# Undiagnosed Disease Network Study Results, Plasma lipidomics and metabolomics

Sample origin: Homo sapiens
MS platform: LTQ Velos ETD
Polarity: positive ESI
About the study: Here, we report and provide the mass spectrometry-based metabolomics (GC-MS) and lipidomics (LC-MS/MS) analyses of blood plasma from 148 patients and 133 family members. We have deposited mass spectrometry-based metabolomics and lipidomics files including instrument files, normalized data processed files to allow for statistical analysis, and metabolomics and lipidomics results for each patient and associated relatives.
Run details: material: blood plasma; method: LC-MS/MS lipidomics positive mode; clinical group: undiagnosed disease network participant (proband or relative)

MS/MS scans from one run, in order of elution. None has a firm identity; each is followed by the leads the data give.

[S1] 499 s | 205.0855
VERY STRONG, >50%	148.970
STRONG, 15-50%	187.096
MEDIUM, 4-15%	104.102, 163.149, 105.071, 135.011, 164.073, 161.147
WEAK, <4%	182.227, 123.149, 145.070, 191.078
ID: Ion formula probably C12H13O3+. This scan alone may not settle the call. Much of the strong signal is not assigned to this ion.

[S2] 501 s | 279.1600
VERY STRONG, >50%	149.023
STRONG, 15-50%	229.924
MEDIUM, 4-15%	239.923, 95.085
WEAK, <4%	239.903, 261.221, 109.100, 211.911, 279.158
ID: Likely formula C16H22O4 ([M+H]+, ion C16H23O4+). This scan alone may not settle the call.
Candidates for C16H22O4 [M+H]+, with the chance of each: Dibutyl phthalate, CCCCOC(=O)c1ccccc1C(=O)OCCCC 0.23 | Diisobutyl phthalate, CC(C)COC(=O)c1ccccc1C(=O)OCC(C)C 0.06 | Octyl hydrogen phthalate, CCCCCCCCOC(=O)c1ccccc1C(=O)O 0.05 | not listed 0.66
Peak assignments: 95.085 C7H11+ | 149.023 C8H5O3+ | 279.158 C16H23O4+ (precursor)

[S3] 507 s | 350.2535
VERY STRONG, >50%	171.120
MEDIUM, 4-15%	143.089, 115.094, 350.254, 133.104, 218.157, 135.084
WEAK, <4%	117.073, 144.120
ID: Tentative formulas, best first: C18H40NOS2+, score 0.14.

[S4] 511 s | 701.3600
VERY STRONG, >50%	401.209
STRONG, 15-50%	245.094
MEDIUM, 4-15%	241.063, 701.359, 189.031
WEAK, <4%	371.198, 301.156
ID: Ion formula probably C35H59O10P2+.
Peak assignments: 189.031 C7H10O4P+ | 241.063 C11H14O4P+ | 245.094 C11H18O4P+ | 401.209 C20H34O6P+ | 701.359 C35H59O10P2+ (precursor)

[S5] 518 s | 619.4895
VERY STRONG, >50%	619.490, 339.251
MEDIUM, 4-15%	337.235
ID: Ion formula probably C36H68NaO6+. This scan alone may not settle the call.
Peak assignments: 337.235 C18H34NaO4+ | 339.251 C18H36NaO4+ | 619.490 C36H68NaO6+ (precursor)

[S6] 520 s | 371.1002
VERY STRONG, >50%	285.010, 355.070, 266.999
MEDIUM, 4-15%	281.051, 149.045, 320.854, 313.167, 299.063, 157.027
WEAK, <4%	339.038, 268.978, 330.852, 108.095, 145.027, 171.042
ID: Likely siloxane background ion. This scan alone may not settle the call.

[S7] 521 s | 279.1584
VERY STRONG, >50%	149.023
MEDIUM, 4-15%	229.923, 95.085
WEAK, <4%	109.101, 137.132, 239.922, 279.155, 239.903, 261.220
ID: Likely formula C16H22O4 ([M+H]+, ion C16H23O4+).
Candidates for C16H22O4 [M+H]+, with the chance of each: Dibutyl phthalate, CCCCOC(=O)c1ccccc1C(=O)OCCCC 0.30 | Diisobutyl phthalate, CC(C)COC(=O)c1ccccc1C(=O)OCC(C)C 0.08 | MEHP, CCCCC(CC)COC(=O)c1ccccc1C(=O)O 0.05 | Octyl hydrogen phthalate, CCCCCCCCOC(=O)c1ccccc1C(=O)O 0.05 | not listed 0.52
Peak assignments: 95.085 C7H11+ | 149.023 C8H5O3+

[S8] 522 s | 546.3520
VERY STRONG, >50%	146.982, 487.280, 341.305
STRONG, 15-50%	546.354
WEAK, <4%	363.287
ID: Likely the lipid LPC 18:0 (C26H54NO7P, [M+Na]+).
Peak assignments: 146.982 C2H5NaO4P+ | 341.305 C21H41O3+ | 487.280 C23H45NaO7P+ (loss of C3H9N) | 546.354 C26H54NNaO7P+ (precursor)

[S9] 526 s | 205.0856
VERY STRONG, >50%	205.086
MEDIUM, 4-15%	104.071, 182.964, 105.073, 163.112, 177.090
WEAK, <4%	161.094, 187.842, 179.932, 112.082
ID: Ion formula probably C12H13O3+. This scan alone may not settle the call.

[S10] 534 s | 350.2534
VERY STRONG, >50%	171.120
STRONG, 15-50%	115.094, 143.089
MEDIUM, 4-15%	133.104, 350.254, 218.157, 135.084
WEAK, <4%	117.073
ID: Tentative formulas, best first: C18H40NOS2+, score 0.11.

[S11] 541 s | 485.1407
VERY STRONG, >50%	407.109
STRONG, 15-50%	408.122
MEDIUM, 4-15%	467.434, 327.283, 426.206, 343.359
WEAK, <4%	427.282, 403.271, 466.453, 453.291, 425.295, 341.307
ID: Ion formula probably C23H26NaO10+.
Peak assignments: 407.109 C21H20NaO7+ (loss of C2H6O3)

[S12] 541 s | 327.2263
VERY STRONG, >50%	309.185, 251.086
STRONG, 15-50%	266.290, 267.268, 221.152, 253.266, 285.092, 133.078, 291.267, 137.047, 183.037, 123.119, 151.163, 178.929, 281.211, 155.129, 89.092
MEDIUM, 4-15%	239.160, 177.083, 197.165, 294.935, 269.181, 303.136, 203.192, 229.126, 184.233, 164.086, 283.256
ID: By mass alone: 155.129 C7H15N4+.

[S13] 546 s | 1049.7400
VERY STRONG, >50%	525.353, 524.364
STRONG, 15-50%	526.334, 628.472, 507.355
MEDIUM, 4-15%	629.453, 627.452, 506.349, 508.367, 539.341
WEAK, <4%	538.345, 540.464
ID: Ion formula probably C52H109N2O14P2+. What was isolated is the M+2 isotope of that ion.

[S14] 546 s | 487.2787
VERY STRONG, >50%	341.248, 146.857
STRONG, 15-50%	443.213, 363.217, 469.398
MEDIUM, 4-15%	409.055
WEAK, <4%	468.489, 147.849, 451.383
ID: Ion formula probably C23H45NaO7P+. This scan alone may not settle the call.

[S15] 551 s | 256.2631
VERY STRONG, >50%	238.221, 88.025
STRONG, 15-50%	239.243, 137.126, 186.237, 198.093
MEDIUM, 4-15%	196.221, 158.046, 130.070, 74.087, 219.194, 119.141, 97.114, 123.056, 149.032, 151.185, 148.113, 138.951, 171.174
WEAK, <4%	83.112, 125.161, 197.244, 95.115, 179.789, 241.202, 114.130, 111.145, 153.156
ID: Ion formula probably C16H34NO+. Much of the strong signal is not assigned to this ion.

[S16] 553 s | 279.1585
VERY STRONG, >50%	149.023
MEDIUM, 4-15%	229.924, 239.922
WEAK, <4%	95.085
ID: [M+H]+ of C16H22O4; a weak lead is Dibutyl phthalate, CCCCOC(=O)c1ccccc1C(=O)OCCCC or something close to it.
Candidates for C16H22O4 [M+H]+, with the chance of each: Dibutyl phthalate, CCCCOC(=O)c1ccccc1C(=O)OCCCC 0.51 | Diisobutyl phthalate, CC(C)COC(=O)c1ccccc1C(=O)OCC(C)C 0.07 | MEHP, CCCCC(CC)COC(=O)c1ccccc1C(=O)O 0.05 | not listed 0.37
Peak assignments: 149.023 C8H5O3+

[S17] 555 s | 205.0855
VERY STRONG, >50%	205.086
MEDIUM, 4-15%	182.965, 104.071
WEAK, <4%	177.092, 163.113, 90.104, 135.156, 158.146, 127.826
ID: Ion formula probably C12H13O3+. This scan alone may not settle the call.

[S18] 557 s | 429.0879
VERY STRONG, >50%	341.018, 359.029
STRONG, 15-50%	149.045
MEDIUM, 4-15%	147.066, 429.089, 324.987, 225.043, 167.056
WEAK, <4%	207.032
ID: Likely siloxane background ion.

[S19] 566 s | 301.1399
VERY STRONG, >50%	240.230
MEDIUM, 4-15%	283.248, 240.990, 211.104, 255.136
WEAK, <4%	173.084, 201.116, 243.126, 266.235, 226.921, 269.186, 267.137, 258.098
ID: The ion is C16H22NaO4+. This ion alone may not settle the call. Much of the strong signal is not assigned to this ion.
